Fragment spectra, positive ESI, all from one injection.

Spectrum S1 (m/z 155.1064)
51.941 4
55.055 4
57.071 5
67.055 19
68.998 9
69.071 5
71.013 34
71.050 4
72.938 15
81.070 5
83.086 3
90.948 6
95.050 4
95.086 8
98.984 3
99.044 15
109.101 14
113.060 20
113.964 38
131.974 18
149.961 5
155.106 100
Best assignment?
Ion C9H15O2+, likely [M+H]+ of C9H14O2; structure open. (p = 0.92). tR 9.4 min.
Peak formulas, by exact mass: 55.055 C4H7+ (loss of C5H8O2) | 57.071 C4H9+ (loss of C5H6O2) | 67.055 C5H7+ (loss of C4H8O2) | 68.998 C3HO2+ (loss of C6H14) | 69.071 C5H9+ (loss of C4H6O2) | 71.013 C3H3O2+ (loss of C6H12) | 71.050 C4H7O+ (loss of C5H8O) | 81.070 C6H9+ (loss of C3H6O2) | 83.086 C6H11+ (loss of C3H4O2) | 95.050 C6H7O+ (loss of C3H8O) | 95.086 C7H11+ (loss of C2H4O2) | 99.044 C5H7O2+ (loss of C4H8) | 109.101 C8H13+ (loss of CH2O2) | 113.060 C6H9O2+ (loss of C3H6) | 155.106 C9H15O2+ (precursor)

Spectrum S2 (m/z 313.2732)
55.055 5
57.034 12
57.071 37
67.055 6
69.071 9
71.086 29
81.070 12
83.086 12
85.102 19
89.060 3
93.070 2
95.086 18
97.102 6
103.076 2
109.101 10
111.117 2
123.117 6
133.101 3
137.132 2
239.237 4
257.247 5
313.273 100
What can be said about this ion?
Probably MG 16:0, C19H38O4, as [M+H-H2O]+. (p = 0.84). tR 9.4 min.
Peak formulas, by exact mass: 55.055 C4H7+ | 57.034 C3H5O+ | 57.071 C4H9+ | 67.055 C5H7+ | 69.071 C5H9+ | 71.086 C5H11+ | 81.070 C6H9+ | 83.086 C6H11+ | 85.102 C6H13+ | 93.070 C7H9+ | 95.086 C7H11+ | 97.102 C7H13+ | 103.076 C5H11O2+ | 109.101 C8H13+ | 111.117 C8H15+ | 123.117 C9H15+ (loss of C10H22O3) | 133.101 C10H13+ (loss of C9H24O3) | 137.132 C10H17+ (loss of C9H20O3) | 239.237 C16H31O+ (loss of C3H6O2) | 257.247 C16H33O2+ (loss of C3H4O) | 313.273 C19H37O3+ (precursor)

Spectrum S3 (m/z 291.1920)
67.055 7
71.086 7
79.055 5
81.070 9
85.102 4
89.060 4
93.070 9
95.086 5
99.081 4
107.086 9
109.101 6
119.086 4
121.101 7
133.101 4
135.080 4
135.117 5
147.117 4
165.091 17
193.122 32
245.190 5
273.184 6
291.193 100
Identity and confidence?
Ion formula probably C16H28NaO3+. Another ion of the same compound would help confirm this. (p = 0.80). tR 9.4 min.
Peak formulas, by exact mass: 67.055 C5H7+ | 71.086 C5H11+ | 79.055 C6H7+ | 81.070 C6H9+ | 85.102 C6H13+ | 93.070 C7H9+ (loss of C9H19NaO3) | 95.086 C7H11+ (loss of C9H17NaO3) | 99.081 C6H11O+ (loss of C10H17NaO2) | 107.086 C8H11+ (loss of C8H17NaO3) | 109.101 C8H13+ (loss of C8H15NaO3) | 119.086 C9H11+ (loss of C7H17NaO3) | 121.101 C9H13+ (loss of C7H15NaO3) | 133.101 C10H13+ (loss of C6H15NaO3) | 135.080 C9H11O+ (loss of C7H17NaO2) | 135.117 C10H15+ (loss of C6H13NaO3) | 147.117 C11H15+ (loss of C5H13NaO3) | 165.091 C10H13O2+ (loss of C6H15NaO) | 193.122 C12H17O2+ (loss of C4H11NaO) | 291.193 C16H28NaO3+ (precursor)

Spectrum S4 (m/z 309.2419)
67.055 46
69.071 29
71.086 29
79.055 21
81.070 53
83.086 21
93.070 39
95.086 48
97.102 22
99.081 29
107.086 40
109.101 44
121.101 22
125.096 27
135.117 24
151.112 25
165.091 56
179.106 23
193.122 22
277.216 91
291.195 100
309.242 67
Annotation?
Ion formula C19H33O3+; adduct and structure open. Class: Fatty Acyls. (p = 1.00). tR 9.5 min.
Peak formulas, by exact mass: 67.055 C5H7+ | 69.071 C5H9+ | 71.086 C5H11+ | 79.055 C6H7+ | 81.070 C6H9+ | 83.086 C6H11+ | 93.070 C7H9+ | 95.086 C7H11+ | 97.102 C7H13+ | 99.081 C6H11O+ | 107.086 C8H11+ | 109.101 C8H13+ | 121.101 C9H13+ (loss of C10H20O3) | 125.096 C8H13O+ (loss of C11H20O2) | 135.117 C10H15+ (loss of C9H18O3) | 151.112 C10H15O+ (loss of C9H18O2) | 165.091 C10H13O2+ (loss of C9H20O) | 179.106 C11H15O2+ (loss of C8H18O) | 193.122 C12H17O2+ (loss of C7H16O) | 277.216 C18H29O2+ (loss of CH4O) | 309.242 C19H33O3+ (precursor)

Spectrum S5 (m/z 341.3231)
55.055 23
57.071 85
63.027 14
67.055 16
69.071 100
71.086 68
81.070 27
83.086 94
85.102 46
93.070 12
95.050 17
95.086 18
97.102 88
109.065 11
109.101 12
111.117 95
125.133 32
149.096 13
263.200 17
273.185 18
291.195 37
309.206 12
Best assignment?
Ion formula probably C22H45S+. (p = 0.63). tR 9.5 min.
Structure candidates, most likely first: 1-ethylsulfanyl-3,7,11,15-tetramethylhexadec-2-ene, CCSCC=C(C)CCCC(C)CCCC(C)CCCC(C)C as [M+H]+ 0.11 | CC(=CC[S+](C)C)CCCC(C)CCCC(C)CCCC(C)C as [M]+ 0.07 | none of these 0.82
Peak formulas, by exact mass: 55.055 C4H7+ | 57.071 C4H9+ | 63.027 C2H7S+ | 67.055 C5H7+ | 69.071 C5H9+ | 71.086 C5H11+ | 81.070 C6H9+ | 83.086 C6H11+ | 85.102 C6H13+ | 95.086 C7H11+ | 97.102 C7H13+ | 109.101 C8H13+ | 111.117 C8H15+ | 125.133 C9H17+

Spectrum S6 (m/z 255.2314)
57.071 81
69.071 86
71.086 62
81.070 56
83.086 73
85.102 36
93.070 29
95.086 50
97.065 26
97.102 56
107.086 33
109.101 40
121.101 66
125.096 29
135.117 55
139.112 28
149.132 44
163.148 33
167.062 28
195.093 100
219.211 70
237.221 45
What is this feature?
Ion formula C16H31O2+; adduct and structure open. Class: Fatty Acyls. (p = 1.00). tR 9.5 min.
Peak formulas, by exact mass: 57.071 C4H9+ (loss of C12H22O2) | 69.071 C5H9+ (loss of C11H22O2) | 71.086 C5H11+ (loss of C11H20O2) | 81.070 C6H9+ (loss of C10H22O2) | 83.086 C6H11+ (loss of C10H20O2) | 85.102 C6H13+ (loss of C10H18O2) | 93.070 C7H9+ (loss of C9H22O2) | 95.086 C7H11+ (loss of C9H20O2) | 97.065 C6H9O+ (loss of C10H22O) | 97.102 C7H13+ (loss of C9H18O2) | 107.086 C8H11+ (loss of C8H20O2) | 109.101 C8H13+ (loss of C8H18O2) | 121.101 C9H13+ (loss of C7H18O2) | 125.096 C8H13O+ (loss of C8H18O) | 135.117 C10H15+ (loss of C6H16O2) | 139.112 C9H15O+ (loss of C7H16O) | 219.211 C16H27+ (loss of 2 H2O) | 237.221 C16H29O+ (loss of H2O)

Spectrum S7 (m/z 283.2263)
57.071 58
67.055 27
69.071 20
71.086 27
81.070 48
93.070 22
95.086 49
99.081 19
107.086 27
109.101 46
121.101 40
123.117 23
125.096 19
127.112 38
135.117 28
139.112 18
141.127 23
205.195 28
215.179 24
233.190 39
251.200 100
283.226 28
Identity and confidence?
Tentatively the lipid FA 16:2;O methyl ester (C17H30O3, [M+H]+). (p = 0.50). tR 9.5 min.
Peak formulas, by exact mass: 57.071 C4H9+ | 67.055 C5H7+ | 69.071 C5H9+ | 71.086 C5H11+ | 81.070 C6H9+ | 93.070 C7H9+ (loss of C10H22O3) | 95.086 C7H11+ (loss of C10H20O3) | 99.081 C6H11O+ (loss of C11H20O2) | 107.086 C8H11+ (loss of C9H20O3) | 109.101 C8H13+ (loss of C9H18O3) | 121.101 C9H13+ (loss of C8H18O3) | 123.117 C9H15+ (loss of C8H16O3) | 125.096 C8H13O+ (loss of C9H18O2) | 127.112 C8H15O+ (loss of C9H16O2) | 135.117 C10H15+ (loss of C7H16O3) | 139.112 C9H15O+ (loss of C8H16O2) | 141.127 C9H17O+ (loss of C8H14O2) | 205.195 C15H25+ (loss of C2H6O3) | 215.179 C16H23+ (loss of CH8O3) | 233.190 C16H25O+ (loss of CH6O2) | 251.200 C16H27O2+ (loss of CH4O) | 283.226 C17H31O3+ (precursor)

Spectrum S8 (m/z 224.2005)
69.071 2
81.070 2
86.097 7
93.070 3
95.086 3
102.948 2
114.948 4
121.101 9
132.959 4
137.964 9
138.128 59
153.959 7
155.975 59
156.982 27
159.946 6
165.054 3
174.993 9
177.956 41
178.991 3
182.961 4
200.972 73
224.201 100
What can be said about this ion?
Ion C14H26NO+, likely [M+H]+ of C14H25NO; structure open. Some main peaks are unassigned, so the spectrum may be mixed. tR 9.5 min.

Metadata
Source given for the study: environmental samples
Preparation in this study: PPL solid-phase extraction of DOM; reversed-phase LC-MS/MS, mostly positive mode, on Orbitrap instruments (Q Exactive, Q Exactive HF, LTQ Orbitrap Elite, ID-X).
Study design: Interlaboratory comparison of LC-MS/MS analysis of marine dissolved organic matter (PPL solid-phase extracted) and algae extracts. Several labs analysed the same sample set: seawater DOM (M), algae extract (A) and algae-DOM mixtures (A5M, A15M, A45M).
Material: algae extract
Extract: PPL solid-phase extraction
Method: laboratory 9
Dataset: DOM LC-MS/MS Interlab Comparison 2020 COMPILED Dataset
